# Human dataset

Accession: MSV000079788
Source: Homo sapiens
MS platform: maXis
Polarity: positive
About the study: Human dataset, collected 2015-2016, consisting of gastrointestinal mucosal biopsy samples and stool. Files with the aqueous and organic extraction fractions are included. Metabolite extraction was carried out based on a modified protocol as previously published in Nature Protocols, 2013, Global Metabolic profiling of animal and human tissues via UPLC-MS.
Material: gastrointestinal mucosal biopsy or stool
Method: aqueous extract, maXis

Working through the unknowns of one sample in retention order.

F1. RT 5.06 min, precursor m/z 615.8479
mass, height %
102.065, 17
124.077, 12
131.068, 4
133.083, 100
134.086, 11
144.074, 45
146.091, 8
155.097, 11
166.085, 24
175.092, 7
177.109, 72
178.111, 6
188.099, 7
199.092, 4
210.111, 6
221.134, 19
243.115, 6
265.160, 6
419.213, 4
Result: Small ions: 146.091 C5H12N3O2+, 102.065 C3H8N3O+. No confident formula. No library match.

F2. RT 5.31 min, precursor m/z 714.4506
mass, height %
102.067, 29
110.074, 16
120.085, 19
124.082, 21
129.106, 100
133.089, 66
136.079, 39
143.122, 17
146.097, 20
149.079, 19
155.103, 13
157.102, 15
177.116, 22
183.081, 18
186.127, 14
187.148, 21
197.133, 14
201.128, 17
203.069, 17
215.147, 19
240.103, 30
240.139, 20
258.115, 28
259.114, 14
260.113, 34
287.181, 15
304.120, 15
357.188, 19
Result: Small ions: 157.102 C12H13+, 146.097 C10H12N+. No confident formula. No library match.

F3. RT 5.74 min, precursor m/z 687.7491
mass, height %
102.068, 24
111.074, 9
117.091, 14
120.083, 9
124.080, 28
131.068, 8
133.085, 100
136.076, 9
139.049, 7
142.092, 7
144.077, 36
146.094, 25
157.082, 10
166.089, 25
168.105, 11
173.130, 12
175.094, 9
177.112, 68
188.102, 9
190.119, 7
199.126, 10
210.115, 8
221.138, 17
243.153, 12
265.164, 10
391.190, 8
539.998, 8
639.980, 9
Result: Small ions: 136.076 C8H10NO+. No confident formula. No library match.

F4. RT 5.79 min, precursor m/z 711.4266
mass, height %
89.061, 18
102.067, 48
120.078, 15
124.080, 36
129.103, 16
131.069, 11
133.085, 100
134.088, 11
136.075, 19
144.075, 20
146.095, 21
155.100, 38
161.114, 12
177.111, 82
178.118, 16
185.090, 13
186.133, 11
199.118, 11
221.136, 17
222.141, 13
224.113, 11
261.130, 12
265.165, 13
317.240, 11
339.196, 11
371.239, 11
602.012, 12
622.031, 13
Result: Small ions: 129.103 C6H13N2O+, 89.061 C4H9O2+. Commonly read as 89.061 (polyethylene glycol unit), though other structures fit. No confident formula. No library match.

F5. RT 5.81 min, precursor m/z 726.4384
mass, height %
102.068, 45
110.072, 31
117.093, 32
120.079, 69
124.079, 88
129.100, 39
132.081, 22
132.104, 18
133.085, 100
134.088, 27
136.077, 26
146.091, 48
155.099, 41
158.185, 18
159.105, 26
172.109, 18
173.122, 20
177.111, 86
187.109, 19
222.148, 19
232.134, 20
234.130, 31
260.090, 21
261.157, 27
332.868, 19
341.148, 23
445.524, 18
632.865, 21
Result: Small ions: 146.091 C5H12N3O2+, 132.081 C9H10N+. No confident formula. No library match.

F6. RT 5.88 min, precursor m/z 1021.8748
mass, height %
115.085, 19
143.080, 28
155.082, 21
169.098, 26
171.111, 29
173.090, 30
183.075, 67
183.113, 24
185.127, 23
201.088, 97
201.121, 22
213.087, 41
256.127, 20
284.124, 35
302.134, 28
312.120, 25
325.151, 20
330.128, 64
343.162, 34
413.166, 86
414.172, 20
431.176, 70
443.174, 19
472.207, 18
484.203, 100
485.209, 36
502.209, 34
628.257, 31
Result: Small ions: 115.085 C5H11N2O+. No confident formula. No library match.

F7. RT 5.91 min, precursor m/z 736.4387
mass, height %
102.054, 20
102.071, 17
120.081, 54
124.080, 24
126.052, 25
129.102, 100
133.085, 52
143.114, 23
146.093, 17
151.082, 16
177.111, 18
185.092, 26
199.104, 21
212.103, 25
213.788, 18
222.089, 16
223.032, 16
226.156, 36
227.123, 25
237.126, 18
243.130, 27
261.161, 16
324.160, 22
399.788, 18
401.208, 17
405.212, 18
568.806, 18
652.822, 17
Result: Small ions: 120.081 C8H10N+, 102.054 C4H8NO2+. Commonly read as 120.081 (phenylalanine immonium), though other structures fit. No confident formula. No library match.

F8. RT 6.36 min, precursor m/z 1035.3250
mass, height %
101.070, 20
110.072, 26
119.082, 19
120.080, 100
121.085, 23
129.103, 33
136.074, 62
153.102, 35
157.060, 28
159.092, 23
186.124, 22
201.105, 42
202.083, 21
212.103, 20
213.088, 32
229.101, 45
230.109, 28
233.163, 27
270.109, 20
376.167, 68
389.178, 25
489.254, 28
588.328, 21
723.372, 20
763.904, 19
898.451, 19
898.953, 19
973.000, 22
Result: Small ions: 129.103 C6H13N2O+, 101.070 C4H9N2O+. No confident formula. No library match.

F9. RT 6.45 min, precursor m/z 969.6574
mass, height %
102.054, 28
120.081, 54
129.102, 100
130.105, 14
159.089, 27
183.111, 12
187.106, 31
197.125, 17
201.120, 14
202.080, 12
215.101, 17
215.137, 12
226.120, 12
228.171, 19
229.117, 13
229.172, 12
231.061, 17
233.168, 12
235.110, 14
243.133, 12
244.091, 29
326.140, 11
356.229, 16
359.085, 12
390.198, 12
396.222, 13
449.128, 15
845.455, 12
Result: Small ions: 120.081 C8H10N+, 102.054 C4H8NO2+. Commonly read as 120.081 (phenylalanine immonium), though other structures fit. No confident formula. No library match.

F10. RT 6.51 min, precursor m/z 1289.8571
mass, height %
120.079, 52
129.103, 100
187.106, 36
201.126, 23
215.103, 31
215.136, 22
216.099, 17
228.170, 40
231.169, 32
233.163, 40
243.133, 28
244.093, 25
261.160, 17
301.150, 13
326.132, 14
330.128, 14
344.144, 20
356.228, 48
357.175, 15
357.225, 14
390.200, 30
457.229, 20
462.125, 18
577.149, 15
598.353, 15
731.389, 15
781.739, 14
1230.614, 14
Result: Small ions: 129.103 C6H13N2O+. No confident formula. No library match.

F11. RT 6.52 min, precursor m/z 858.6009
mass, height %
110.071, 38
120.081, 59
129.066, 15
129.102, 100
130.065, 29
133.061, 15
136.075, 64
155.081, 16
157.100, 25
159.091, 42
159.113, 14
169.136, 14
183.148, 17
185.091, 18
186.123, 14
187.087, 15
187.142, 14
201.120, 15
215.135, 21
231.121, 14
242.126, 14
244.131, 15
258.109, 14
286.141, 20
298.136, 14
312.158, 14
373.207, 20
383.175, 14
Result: Small ions: 130.065 C9H8N+, 120.081 C8H10N+. Commonly read as 130.065 (indole methylene), 120.081 (phenylalanine immonium), though other structures fit. No confident formula. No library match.

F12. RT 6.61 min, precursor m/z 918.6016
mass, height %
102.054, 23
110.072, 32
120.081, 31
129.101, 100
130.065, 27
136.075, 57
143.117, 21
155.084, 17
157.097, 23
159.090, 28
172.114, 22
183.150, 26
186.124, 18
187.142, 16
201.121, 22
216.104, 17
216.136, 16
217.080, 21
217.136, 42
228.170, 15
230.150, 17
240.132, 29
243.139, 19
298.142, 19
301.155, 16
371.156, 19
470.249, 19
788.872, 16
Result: Small ions: 130.065 C9H8N+, 120.081 C8H10N+, 102.054 C4H8NO2+. Commonly read as 130.065 (indole methylene), 120.081 (phenylalanine immonium), though other structures fit. No confident formula. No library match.

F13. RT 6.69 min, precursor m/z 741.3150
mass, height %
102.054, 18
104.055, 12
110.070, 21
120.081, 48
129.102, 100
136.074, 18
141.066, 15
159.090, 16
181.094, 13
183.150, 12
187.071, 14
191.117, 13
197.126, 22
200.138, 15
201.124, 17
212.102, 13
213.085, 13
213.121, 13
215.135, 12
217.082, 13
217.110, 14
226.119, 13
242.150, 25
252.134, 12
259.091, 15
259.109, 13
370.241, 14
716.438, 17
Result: Small ions: 120.081 C8H10N+, 102.054 C4H8NO2+. Commonly read as 120.081 (phenylalanine immonium), though other structures fit. No confident formula. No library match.

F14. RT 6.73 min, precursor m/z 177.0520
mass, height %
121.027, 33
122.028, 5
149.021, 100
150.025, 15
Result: Tentative composition C8H10NaO3+. A better scan would help confirm this. (p = 0.78).
Fragment ions: m/z 121.027 C5H6NaO2+; m/z 149.021 C6H6NaO3+

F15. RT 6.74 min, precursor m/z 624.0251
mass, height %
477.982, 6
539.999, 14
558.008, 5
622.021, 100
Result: Likely inorganic or metal-containing ion. A better scan would help confirm this. (p = 0.73)

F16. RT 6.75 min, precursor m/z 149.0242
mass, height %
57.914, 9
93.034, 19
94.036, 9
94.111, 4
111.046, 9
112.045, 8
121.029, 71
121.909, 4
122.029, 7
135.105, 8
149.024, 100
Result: Losses from the precursor: CO to 121.029. Tentative formulas, best first: C8H5O3+ 0.64. If right, neutral C8H4O3, [M+H]+. If C8H5O3+: peaks explained: 121.029 C7H5O2+, 93.034 C6H5O+. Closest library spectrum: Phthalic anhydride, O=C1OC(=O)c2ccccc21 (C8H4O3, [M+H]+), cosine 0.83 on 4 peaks; too weak to name it.

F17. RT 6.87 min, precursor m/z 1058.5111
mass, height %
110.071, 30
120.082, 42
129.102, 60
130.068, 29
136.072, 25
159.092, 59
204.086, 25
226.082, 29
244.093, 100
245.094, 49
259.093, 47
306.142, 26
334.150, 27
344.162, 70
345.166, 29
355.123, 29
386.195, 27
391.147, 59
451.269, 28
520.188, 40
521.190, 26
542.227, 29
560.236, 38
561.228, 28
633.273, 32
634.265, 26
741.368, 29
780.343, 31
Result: Small ions: 120.082 C8H10N+. Commonly read as 120.082 (phenylalanine immonium), though other structures fit. No confident formula. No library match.

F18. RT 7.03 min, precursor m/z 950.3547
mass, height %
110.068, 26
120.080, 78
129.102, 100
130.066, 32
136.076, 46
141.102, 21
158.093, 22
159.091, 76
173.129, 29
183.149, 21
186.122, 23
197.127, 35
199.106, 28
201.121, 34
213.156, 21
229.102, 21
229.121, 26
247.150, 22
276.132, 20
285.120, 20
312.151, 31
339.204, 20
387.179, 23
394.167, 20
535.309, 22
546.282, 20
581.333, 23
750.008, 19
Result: Small ions: 130.066 C9H8N+, 120.080 C8H10N+. Commonly read as 130.066 (indole methylene), 120.080 (phenylalanine immonium), though other structures fit. No confident formula. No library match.

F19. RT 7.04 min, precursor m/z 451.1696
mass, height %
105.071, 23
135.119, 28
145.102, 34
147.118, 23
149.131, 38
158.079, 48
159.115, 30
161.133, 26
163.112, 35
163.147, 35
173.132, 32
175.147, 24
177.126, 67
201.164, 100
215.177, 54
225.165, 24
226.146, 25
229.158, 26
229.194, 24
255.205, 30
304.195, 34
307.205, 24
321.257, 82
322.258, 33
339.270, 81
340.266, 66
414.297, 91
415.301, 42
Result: Small ions: 163.112 C11H15O+, 161.133 C12H17+, 145.102 C11H13+, 105.071 C8H9+. No confident formula. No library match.
